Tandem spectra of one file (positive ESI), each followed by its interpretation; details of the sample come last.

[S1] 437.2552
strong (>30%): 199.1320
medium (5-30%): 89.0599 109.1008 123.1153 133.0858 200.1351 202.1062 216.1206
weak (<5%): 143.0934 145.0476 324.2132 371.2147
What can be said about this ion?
Tentative composition C22H38NaO7+. A better scan would help confirm this. Estimated probability 0.56. It comes off at 5.3 min.

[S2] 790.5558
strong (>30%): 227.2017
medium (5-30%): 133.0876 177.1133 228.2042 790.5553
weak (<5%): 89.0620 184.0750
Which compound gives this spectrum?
Likely CCCCCCCCCCCC(=O)OCCOCCOCCOCCOCCOCCOCCOCCOCCOCCOCCOCCOCCO or a close isomer (C38H76O15, [M+NH4]+). Class: Fatty Acyls. Estimated probability 0.73. It comes off at 7.4 min.
Chance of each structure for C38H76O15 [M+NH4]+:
- CCCCCCCCCCCC(=O)OCCOCCOCCOCCOCCOCCOCCOCCOCCOCCOCCOCCOCCO: 0.73
- not listed: 0.27

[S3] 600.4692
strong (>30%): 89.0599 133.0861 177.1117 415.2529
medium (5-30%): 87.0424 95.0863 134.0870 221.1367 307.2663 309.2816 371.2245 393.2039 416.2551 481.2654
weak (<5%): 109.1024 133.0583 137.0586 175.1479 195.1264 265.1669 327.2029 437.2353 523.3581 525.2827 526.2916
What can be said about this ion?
Likely Polidocanol, CCCCCCCCCCCCOCCOCCOCCOCCOCCOCCOCCOCCOCCO or a close isomer (C30H62O10, [M+NH4]+). Class: Organooxygen compounds. Estimated probability 0.71. It comes off at 7.7 min.
Chance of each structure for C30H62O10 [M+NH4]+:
- Polidocanol, CCCCCCCCCCCCOCCOCCOCCOCCOCCOCCOCCOCCOCCO: 0.71
- not listed: 0.29

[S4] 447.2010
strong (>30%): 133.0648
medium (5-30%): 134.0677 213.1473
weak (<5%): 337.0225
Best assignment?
Peaks explained: 213.1473 C12H21O3+, 133.0648 C9H9O+. Ion C24H31O8+, likely [M+H]+ of C24H30O8; structure open. Estimated probability 0.86. It comes off at 5.6 min.

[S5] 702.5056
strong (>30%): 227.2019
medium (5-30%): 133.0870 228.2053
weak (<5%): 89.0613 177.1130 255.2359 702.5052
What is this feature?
Fragment formulas: 227.2019 C14H27O2+, 89.0613 C4H9O2+. Likely CCCCCCCCCCCC(=O)OCCOCCOCCOCCOCCOCCOCCOCCOCCOCCOCCO or a close isomer (C34H68O13, [M+NH4]+). Estimated probability 0.76. It comes off at 7.5 min.
Chance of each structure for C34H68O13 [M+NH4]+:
- CCCCCCCCCCCC(=O)OCCOCCOCCOCCOCCOCCOCCOCCOCCOCCOCCO: 0.76
- not listed: 0.24

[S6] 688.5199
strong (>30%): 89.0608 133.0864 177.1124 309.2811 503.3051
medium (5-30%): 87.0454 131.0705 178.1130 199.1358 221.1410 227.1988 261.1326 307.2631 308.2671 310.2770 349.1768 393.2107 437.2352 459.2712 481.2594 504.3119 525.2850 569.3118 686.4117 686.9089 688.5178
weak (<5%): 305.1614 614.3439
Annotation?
Tentative composition C34H74NO12+. Estimated probability 0.56. It comes off at 7.7 min.
Chance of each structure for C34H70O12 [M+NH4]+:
- CCCCCCCCCCCCOCCOCCOCCOCCOCCOCCOCCOCCOCCOCCOCCO: 0.23
- not listed: 0.77

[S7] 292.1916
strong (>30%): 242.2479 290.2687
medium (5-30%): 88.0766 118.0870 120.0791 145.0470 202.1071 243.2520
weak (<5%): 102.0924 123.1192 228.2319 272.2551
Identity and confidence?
Tentative composition C17H26NO3+. A better scan would help confirm this. Some main peaks are unassigned, so the spectrum may be mixed. It comes off at 5.8 min.

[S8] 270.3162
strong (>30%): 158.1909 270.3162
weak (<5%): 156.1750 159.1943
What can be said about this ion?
Likely Dimethyldioctylammonium, CCCCCCCC[N+](C)(C)CCCCCCCC (C18H40N, [M]+). Estimated probability 0.83. It comes off at 6.7 min.
Chance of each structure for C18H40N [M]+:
- Dimethyldioctylammonium, CCCCCCCC[N+](C)(C)CCCCCCCC: 0.83
- not listed: 0.17

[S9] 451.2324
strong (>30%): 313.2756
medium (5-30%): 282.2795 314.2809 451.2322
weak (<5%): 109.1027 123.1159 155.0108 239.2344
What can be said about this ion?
Ion formula C22H36NaO8+; adduct and structure open. Another ion of the same compound would help confirm this. Some main peaks are unassigned, so the spectrum may be mixed. It comes off at 7.0 min.

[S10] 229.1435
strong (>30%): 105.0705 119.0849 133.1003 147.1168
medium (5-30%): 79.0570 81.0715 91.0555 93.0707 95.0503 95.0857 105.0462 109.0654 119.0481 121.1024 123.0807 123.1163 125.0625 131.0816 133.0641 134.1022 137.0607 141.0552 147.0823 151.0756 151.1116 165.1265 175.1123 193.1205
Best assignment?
Precursor loses 3 H2O to 175.1123, CH2O2 + H2O to 165.1265. Peaks explained: 147.1168 C11H15+, 105.0705 C8H9+. Ion C12H21O4+, likely [M+H]+ of C12H20O4; structure open. Estimated probability 0.89. It comes off at 5.7 min.

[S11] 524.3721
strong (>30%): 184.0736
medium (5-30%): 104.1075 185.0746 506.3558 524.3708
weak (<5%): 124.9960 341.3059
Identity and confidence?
Tentative composition C26H55NO7P+. A better scan would help confirm this. Estimated probability 0.80. It comes off at 7.6 min.

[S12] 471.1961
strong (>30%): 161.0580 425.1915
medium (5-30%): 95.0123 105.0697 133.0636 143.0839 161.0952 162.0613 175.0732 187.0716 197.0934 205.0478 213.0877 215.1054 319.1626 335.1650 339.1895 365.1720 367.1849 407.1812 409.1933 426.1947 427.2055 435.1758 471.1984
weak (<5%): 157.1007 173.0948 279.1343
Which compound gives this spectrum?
Precursor loses CO2 to 427.2055, CH2O2 to 425.1915. Likely Limonin, CC1(C)OC2CC(=O)OCC23C1CC(=O)C1(C)C3CCC2(C)C(c3ccoc3)OC(=O)C3OC321 or a close isomer (C26H30O8, [M+H]+). Estimated probability 0.87. It comes off at 5.5 min.
Chance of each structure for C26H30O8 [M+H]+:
- Limonin, CC1(C)OC2CC(=O)OCC23C1CC(=O)C1(C)C3CCC2(C)C(c3ccoc3)OC(=O)C3OC321: 0.43
- CC1(C)OC2CCC(=O)OC23C1CC(=O)C1(C)C3CCC2(C)C(c3ccoc3)OC(=O)C3OC321: 0.05
- CC1(O)CC2CC(=O)OCC23C1CC(=O)C1(C)C3CCC2(C)C(c3ccoc3)OC(=O)C3OC321: 0.04
- not listed: 0.48

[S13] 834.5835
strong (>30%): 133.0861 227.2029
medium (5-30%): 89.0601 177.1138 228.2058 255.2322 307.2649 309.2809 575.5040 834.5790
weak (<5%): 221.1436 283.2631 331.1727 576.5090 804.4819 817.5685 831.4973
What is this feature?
Likely CCCCCCCCCCCC(=O)OCCOCCOCCOCCOCCOCCOCCOCCOCCOCCOCCOCCOCCOCCO or a close isomer (C40H80O16, [M+NH4]+). Estimated probability 0.72. It comes off at 7.5 min.
Chance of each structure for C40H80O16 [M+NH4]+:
- CCCCCCCCCCCC(=O)OCCOCCOCCOCCOCCOCCOCCOCCOCCOCCOCCOCCOCCOCCO: 0.72
- not listed: 0.28

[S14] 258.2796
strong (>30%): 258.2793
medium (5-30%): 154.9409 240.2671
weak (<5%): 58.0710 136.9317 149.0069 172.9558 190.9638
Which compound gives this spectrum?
Ion C16H36NO+, likely [M+H]+ of C16H35NO; structure open. It comes off at 6.8 min.

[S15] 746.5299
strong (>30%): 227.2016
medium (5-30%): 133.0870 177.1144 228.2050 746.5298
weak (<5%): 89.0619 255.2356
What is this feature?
Tentative composition C36H76NO14+. A better scan would help confirm this. Estimated probability 0.58. It comes off at 7.5 min.
Chance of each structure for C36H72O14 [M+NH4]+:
- CCCCCCCCCCCC(=O)OCCOCCOCCOCCOCCOCCOCCOCCOCCOCCOCCOCCO: 0.38
- not listed: 0.62

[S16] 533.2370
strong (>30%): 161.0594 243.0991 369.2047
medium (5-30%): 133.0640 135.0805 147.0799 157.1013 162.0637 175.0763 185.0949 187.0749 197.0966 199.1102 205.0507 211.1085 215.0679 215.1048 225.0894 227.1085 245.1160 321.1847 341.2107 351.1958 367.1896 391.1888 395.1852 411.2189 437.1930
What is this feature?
Tentatively Nomilinic acid, CC(=O)OC(CC(=O)O)C1(C)C(C(C)(C)O)CC(=O)C2(C)C1CCC1(C)C(c3ccoc3)OC(=O)C3OC312 or a related isomer (C28H36O10, [M+H]+). Estimated probability 0.51. It comes off at 5.6 min.
Chance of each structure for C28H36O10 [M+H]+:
- Nomilinic acid, CC(=O)OC(CC(=O)O)C1(C)C(C(C)(C)O)CC(=O)C2(C)C1CCC1(C)C(c3ccoc3)OC(=O)C3OC312: 0.29
- CC(=O)OC(C)(C)C1C(=O)CC2(C)C(CCC3(C)C(c4ccoc4)OC(=O)C4OC432)C1(C)C(O)CC(=O)O: 0.06
- CC(=O)OC1CC2C(C)(C)OC(=O)CC(O)C2(C)C2C(O)CC3(C)C(c4ccoc4)OC(=O)C4OC43C12C: 0.05
- not listed: 0.60

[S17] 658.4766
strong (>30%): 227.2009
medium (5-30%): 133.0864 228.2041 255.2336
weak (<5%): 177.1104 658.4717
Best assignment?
Fragments: 255.2336 C16H31O2+, 227.2009 C14H27O2+. Likely CCCCCCCCCCCC(=O)OCCOCCOCCOCCOCCOCCOCCOCCOCCOCCO or a close isomer (C32H64O12, [M+NH4]+). Estimated probability 0.73. It comes off at 7.5 min.
Chance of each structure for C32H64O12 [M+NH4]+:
- CCCCCCCCCCCC(=O)OCCOCCOCCOCCOCCOCCOCCOCCOCCOCCO: 0.73
- not listed: 0.27

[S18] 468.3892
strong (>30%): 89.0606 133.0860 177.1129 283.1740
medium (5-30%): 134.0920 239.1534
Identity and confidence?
Ion C24H54NO7+, likely [M+NH4]+ of C24H50O7; structure open. Estimated probability 0.77. It comes off at 7.8 min.
Chance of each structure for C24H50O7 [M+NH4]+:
- Hexaethylene glycol monododecyl ether, CCCCCCCCCCCCOCCOCCOCCOCCOCCOCCO: 0.14
- CCCCCCCCCCC(C)OCCOCCOCCOCCOCCOCCO (in silico): 0.10
- CC(C)CC(C)CC(CC(C)C)OCCOCCOCCOCCOCCOCCO: 0.05
- not listed: 0.71

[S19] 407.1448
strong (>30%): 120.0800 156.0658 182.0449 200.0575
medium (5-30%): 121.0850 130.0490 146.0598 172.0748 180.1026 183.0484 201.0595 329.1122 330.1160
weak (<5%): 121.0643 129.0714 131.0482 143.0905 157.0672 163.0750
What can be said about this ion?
Fragments: 182.0449 C8H8NO4+, 156.0658 C7H10NO3+, 120.0800 C8H10N+. Tentative composition C19H23N2O8+. Estimated probability 0.76. It comes off at 6.0 min.

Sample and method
Source given for the study: food metagenome
Mass spectrometer: maXis
Study design: A broad survey of food and beverage samples (plant, animal, fungal, complex foods and drinks) profiled by untargeted LC-MS/MS after a standard ethanol extraction. The design is a reference catalogue of many food types rather than a controlled intervention.
Sample: material: beverage; method: C18 reverse phase UHPLC, ESI positive, Bruker maXis impact HD; food category: beverage_nonalcoholic; setting: liquid; extract: ethanol-water (9:1)
Study: GFOP - Food - Beverage - Data set 1
Tags: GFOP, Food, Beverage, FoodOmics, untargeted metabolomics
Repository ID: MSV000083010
